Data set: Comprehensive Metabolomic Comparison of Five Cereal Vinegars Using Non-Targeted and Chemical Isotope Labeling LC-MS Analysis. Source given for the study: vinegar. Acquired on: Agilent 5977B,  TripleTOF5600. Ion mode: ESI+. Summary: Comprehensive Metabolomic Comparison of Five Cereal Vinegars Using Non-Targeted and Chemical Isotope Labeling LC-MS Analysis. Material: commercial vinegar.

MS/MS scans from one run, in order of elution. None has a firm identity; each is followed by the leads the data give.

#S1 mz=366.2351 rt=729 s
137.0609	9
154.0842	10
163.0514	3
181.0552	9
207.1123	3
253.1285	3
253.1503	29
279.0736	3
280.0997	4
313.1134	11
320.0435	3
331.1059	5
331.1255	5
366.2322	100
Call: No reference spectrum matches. No confident formula. Fragments with one fitting formula: 137.0609 C8H9O2+.

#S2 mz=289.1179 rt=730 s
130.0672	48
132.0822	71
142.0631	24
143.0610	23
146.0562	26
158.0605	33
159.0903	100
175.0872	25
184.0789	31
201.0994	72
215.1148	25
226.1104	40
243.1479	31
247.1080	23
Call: Best ion formula, uncertain: C15H17N2O4+.

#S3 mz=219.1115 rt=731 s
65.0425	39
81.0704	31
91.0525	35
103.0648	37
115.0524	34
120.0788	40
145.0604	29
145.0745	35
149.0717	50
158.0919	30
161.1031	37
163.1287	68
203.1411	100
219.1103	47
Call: Best ion formula, uncertain: C12H15N2O2+. Much of the strong signal is not assigned to this ion.

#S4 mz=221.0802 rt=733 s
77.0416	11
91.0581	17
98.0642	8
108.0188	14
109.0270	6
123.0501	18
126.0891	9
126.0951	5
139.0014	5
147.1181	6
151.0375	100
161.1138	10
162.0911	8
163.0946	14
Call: Best ion formula, uncertain: C12H13O4+.

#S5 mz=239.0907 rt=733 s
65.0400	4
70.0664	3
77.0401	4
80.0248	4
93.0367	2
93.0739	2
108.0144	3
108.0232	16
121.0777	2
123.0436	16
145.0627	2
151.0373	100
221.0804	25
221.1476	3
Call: Best ion formula, uncertain: C12H15O5+. This ion alone may not settle the call. Much of the strong signal is not assigned to this ion.

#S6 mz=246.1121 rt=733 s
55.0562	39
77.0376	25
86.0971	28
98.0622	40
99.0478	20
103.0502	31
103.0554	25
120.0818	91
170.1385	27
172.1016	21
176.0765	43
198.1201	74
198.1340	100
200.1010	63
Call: Best ion formula, uncertain: C14H16NO3+. Much of the strong signal is not assigned to this ion.

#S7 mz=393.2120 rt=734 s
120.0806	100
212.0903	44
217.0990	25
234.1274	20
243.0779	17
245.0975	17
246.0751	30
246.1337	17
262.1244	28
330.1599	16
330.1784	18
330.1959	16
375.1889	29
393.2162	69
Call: Best ion formula, uncertain: C19H29N4O5+. Confidence 0.57.
Chance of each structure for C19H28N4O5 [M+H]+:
  Phe-Asn-Ile, CCC(C)C(NC(=O)C(CC(N)=O)NC(=O)C(N)Cc1ccccc1)C(=O)O, p=13%
  Phe-Asn-Leu, CC(C)CC(NC(=O)C(CC(N)=O)NC(=O)C(N)Cc1ccccc1)C(=O)O, p=7%
  Asn-Phe-Leu, CC(C)CC(NC(=O)C(Cc1ccccc1)NC(=O)C(N)CC(N)=O)C(=O)O, p=7%
  CC(C)CC(NC(=O)C(Cc1ccccc1)NC(=O)CNC(=O)CN)C(=O)O, p=6%
  something else, p=67%
Assigned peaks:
  393.2162: precursor
  330.1599: C18H22N2O4+•
  262.1244: C18H16NO+ (CH13N3O4 lost)
  246.1337: C11H20NO5+ (C8H9N3 lost)
  234.1274: C17H16N+ (C2H13N3O5 lost)
  212.0903: C8H12N4O3+•
  120.0806: C8H10N+

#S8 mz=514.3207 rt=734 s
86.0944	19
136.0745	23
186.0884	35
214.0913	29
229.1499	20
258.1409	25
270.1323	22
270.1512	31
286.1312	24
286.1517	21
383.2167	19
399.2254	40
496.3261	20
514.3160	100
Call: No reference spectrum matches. No confident formula.

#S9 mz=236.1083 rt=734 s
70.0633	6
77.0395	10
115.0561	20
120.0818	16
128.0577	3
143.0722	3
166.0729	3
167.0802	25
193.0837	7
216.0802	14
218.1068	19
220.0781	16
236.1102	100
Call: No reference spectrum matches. No confident formula. Fragments with one fitting formula: 77.0395 C6H5+.

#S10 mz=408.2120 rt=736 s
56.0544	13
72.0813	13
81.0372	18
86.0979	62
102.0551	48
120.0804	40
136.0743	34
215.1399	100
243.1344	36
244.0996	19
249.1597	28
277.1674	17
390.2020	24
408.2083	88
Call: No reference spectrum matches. No confident formula. Losses from the precursor: H2O to 390.2020. Fragments with one fitting formula: 120.0804 C8H10N+, 102.0551 C4H8NO2+, 72.0813 C4H10N+. Commonly read as 120.0804 (phenylalanine immonium), though other structures fit.

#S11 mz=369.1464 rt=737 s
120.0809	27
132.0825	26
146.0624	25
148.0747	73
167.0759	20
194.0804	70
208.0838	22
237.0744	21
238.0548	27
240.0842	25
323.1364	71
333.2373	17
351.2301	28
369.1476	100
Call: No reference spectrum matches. No confident formula. Fragments with one fitting formula: 120.0809 C8H10N+. Commonly read as 120.0809 (phenylalanine immonium), though other structures fit.

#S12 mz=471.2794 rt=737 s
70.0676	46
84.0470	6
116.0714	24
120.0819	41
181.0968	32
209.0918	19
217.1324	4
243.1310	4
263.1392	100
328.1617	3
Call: Likely formula C22H38N4O7 ([M+H]+, ion C22H39N4O7+). Confidence 0.85.
Assigned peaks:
  263.1392: C14H19N2O3+
  243.1310: C6H19N4O6+
  217.1324: C13H17N2O+
  209.0918: C10H13N2O3+
  181.0968: C9H13N2O2+
  120.0819: C8H10N+
  116.0714: C5H10NO2+

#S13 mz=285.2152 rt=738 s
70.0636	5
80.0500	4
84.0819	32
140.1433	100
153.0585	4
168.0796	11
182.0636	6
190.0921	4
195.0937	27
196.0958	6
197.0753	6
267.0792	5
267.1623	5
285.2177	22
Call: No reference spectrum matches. Ranked ion formulas (unconfirmed): C15H29N2O3+ (41% of fragment height). Fragments with one fitting formula: 140.1433 C9H18N+, 84.0819 C5H10N+. Commonly read as 84.0819 (lysine or pipecolate immonium), though other structures fit.

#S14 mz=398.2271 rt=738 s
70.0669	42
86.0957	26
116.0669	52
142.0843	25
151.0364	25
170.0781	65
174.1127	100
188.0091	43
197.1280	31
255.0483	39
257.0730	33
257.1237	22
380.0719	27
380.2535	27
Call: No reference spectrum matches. No confident formula. Fragments with one fitting formula: 86.0957 C5H12N+. Commonly read as 86.0957 (leucine or isoleucine immonium), though other structures fit.

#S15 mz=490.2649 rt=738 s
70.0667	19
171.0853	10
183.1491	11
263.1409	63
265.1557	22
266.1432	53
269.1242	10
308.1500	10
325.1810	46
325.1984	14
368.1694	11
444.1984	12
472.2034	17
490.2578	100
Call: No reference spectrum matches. No confident formula.

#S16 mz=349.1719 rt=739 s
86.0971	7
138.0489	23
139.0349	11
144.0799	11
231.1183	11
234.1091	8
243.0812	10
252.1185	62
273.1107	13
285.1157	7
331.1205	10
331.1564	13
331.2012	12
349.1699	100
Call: Best ion formula, uncertain: C13H25N4O7+. The call may need more than this one scan. Confidence 0.57.
Chance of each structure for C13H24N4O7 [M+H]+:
  Ser-Asp-Lys, NCCCCC(NC(=O)C(CC(=O)O)NC(=O)C(N)CO)C(=O)O, p=16%
  aspartylseryllysine, NCCCCC(NC(=O)C(CO)NC(=O)C(N)CC(=O)O)C(=O)O, p=3%
  something else, p=81%
Assigned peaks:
  349.1699: precursor
  252.1185: C8H18N3O6+ (C5H7NO lost)
  234.1091: C8H16N3O5+ (C5H9NO2 lost)
  144.0799: C10H10N+
  139.0349: C2H7N2O5+
  86.0971: C5H12N+

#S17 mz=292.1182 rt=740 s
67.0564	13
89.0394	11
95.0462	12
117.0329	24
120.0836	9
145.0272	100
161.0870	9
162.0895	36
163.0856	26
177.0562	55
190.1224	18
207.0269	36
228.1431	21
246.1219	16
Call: Best ion formula, uncertain: C15H18NO5+.

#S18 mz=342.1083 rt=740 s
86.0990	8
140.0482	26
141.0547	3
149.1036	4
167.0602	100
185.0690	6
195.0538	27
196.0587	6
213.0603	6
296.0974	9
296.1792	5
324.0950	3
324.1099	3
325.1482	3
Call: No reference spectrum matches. Ranked ion formulas (unconfirmed): C15H18F2N3O2S+ (71% of fragment height). Top candidate: [M+H]+ of C15H17F2N3O2S.

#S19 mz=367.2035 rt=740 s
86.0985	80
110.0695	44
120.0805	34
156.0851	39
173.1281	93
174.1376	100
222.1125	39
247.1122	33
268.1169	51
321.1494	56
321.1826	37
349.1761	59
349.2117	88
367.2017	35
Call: Tentatively Ser-Leu-Phe, CC(C)CC(NC(=O)C(N)CO)C(=O)NC(Cc1ccccc1)C(=O)O or a related isomer (C18H27N3O5, [M+H]+). What was isolated is the M+1 isotope of that ion. Confidence 0.51.

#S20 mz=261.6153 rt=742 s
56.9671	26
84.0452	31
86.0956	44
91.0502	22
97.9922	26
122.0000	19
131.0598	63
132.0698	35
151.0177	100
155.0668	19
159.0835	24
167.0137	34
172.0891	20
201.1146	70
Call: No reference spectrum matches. No confident formula.

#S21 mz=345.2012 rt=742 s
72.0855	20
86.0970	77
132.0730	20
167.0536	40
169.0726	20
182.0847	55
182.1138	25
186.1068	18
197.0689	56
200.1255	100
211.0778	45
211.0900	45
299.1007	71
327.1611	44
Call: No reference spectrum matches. No confident formula. Fragments with one fitting formula: 86.0970 C5H12N+. Commonly read as 86.0970 (leucine or isoleucine immonium), though other structures fit.

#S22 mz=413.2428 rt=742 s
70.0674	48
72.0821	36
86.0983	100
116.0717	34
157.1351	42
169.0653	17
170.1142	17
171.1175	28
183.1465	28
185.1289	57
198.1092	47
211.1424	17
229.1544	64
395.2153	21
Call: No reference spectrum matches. No confident formula. Fragments with one fitting formula: 171.1175 C13H15+, 116.0717 C5H10NO2+.

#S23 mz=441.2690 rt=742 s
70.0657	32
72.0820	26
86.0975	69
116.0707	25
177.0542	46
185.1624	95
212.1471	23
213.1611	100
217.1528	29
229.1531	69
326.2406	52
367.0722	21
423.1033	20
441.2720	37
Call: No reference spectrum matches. No confident formula. Fragments with one fitting formula: 116.0707 C5H10NO2+, 86.0975 C5H12N+, 70.0657 C4H8N+. Commonly read as 86.0975 (leucine or isoleucine immonium), 70.0657 (proline immonium), though other structures fit.

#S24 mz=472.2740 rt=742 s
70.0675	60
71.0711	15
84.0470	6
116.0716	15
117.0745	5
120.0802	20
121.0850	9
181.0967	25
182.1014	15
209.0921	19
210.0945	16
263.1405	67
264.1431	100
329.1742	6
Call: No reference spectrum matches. No confident formula. Fragments with one fitting formula: 120.0802 C8H10N+, 116.0716 C5H10NO2+. Commonly read as 120.0802 (phenylalanine immonium), though other structures fit.

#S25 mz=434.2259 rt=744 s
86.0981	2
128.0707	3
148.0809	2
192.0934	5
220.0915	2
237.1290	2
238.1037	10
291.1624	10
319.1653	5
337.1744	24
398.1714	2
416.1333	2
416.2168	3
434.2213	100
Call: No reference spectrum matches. Ranked ion formulas (unconfirmed): C22H32N3O6+ (78% of fragment height). Losses from the precursor: H2O to 416.2168.

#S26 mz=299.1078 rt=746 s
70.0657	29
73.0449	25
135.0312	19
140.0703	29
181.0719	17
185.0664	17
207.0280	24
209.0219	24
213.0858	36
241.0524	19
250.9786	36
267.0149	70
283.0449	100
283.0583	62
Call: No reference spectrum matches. No confident formula. Fragments with one fitting formula: 70.0657 C4H8N+. Commonly read as 70.0657 (proline immonium), though other structures fit.

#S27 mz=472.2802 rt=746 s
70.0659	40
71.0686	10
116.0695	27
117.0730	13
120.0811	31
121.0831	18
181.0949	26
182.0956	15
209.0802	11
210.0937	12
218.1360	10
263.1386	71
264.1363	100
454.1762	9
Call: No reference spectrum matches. No confident formula. Fragments with one fitting formula: 120.0811 C8H10N+, 116.0695 C5H10NO2+, 70.0659 C4H8N+. Commonly read as 120.0811 (phenylalanine immonium), 70.0659 (proline immonium), though other structures fit.

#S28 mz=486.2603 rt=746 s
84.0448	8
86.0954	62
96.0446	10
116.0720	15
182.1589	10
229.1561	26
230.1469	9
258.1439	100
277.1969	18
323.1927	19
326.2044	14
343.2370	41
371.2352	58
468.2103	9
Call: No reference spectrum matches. No confident formula. Fragments with one fitting formula: 86.0954 C5H12N+, 84.0448 C4H6NO+. Commonly read as 86.0954 (leucine or isoleucine immonium), though other structures fit.

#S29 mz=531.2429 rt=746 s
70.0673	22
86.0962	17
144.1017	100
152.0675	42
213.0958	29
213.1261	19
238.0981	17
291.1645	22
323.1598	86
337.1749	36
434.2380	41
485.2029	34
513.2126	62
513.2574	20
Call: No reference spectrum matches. No confident formula. Losses from the precursor: C2H6O to 485.2029. Fragments with one fitting formula: 86.0962 C5H12N+. Commonly read as 86.0962 (leucine or isoleucine immonium), though other structures fit.
